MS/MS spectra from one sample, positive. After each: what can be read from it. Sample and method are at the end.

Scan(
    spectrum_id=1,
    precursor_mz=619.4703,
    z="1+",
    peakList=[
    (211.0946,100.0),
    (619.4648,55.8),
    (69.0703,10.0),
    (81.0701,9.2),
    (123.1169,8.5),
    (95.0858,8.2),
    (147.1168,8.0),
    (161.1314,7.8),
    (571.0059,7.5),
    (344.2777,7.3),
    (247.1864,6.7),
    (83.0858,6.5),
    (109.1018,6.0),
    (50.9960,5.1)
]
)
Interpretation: Low-mass fragments fit 147.1168 C11H15+, 123.1169 C9H15+, 109.1018 C8H13+, 95.0858 C7H11+, 83.0858 C6H11+, 81.0701 C6H9+, 69.0703 C5H9+. No confident formula. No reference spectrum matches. Elutes at 520 s.

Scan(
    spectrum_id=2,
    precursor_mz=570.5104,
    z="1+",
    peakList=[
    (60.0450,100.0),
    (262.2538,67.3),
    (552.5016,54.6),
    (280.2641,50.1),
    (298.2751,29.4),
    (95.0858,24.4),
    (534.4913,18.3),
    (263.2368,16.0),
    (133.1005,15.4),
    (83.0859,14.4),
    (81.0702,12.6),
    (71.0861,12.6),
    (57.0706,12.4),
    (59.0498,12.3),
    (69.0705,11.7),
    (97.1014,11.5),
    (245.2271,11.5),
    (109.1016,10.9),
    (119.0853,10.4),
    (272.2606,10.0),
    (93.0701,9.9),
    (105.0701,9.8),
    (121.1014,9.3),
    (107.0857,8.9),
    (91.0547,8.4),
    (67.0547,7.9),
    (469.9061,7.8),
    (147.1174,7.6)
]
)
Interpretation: C34H68NO5+; most likely C34H67NO5 as [M+H]+. No structure assigned. Elutes at 460 s.
Annotated peaks: m/z 552.5016 C34H66NO4+; m/z 298.2751 C18H36NO2+; m/z 280.2641 C18H34NO+; m/z 263.2368 C18H31O+; m/z 262.2538 C18H32N+; m/z 245.2271 C18H29+; m/z 147.1174 C11H15+; m/z 133.1005 C10H13+; m/z 121.1014 C9H13+; m/z 119.0853 C9H11+; m/z 109.1016 C8H13+; m/z 107.0857 C8H11+; m/z 105.0701 C8H9+; m/z 97.1014 C7H13+; m/z 95.0858 C7H11+; m/z 93.0701 C7H9+; m/z 91.0547 C7H7+; m/z 83.0859 C6H11+; m/z 81.0702 C6H9+; m/z 71.0861 C5H11+; m/z 69.0705 C5H9+; m/z 67.0547 C5H7+; m/z 60.0450 C2H6NO+; m/z 59.0498 C3H7O+; m/z 57.0706 C4H9+

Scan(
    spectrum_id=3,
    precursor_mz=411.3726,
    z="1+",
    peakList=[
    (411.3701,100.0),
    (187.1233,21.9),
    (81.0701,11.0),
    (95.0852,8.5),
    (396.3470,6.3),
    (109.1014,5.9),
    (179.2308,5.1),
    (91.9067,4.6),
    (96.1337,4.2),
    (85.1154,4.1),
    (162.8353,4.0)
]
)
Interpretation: Low-mass fragments fit 109.1014 C8H13+, 95.0852 C7H11+, 81.0701 C6H9+. No confident formula. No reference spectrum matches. Elutes at 529 s.

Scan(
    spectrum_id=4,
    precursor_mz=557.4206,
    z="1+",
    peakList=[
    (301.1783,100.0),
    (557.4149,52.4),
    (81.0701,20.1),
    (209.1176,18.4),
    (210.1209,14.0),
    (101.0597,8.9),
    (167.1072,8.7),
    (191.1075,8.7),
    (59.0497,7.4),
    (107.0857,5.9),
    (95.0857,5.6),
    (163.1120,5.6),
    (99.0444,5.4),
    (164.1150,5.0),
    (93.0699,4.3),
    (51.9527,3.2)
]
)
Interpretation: Low-mass fragments fit 167.1072 C10H15O2+, 163.1120 C11H15O+, 107.0857 C8H11+, 101.0597 C5H9O2+, 99.0444 C5H7O2+, 95.0857 C7H11+, 81.0701 C6H9+, 59.0497 C3H7O+. No confident formula. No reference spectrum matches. Elutes at 456 s.

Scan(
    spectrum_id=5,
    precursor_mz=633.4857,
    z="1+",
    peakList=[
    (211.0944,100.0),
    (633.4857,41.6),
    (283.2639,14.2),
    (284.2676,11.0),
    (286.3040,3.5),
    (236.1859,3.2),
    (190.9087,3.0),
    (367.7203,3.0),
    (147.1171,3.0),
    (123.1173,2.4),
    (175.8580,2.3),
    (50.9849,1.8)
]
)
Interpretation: Tentative formulas, best first: C40H66NaO4+ (score 0.08, explains 56%). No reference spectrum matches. Elutes at 520 s.

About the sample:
Organism: Homo sapiens
Instrument: Q Exactive
Preparation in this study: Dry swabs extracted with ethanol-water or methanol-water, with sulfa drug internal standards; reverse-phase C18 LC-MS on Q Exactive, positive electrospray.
Sample metadata: clinical group: Staphylococcus aureus device infection; treatment: bacteriophage therapy with antibiotics; time: day 2; extract: ethanol-water (9:1); method: C18 reverse phase, positive ESI, Q Exactive; material: feces swab
Data set: Bacteriophage
Accession: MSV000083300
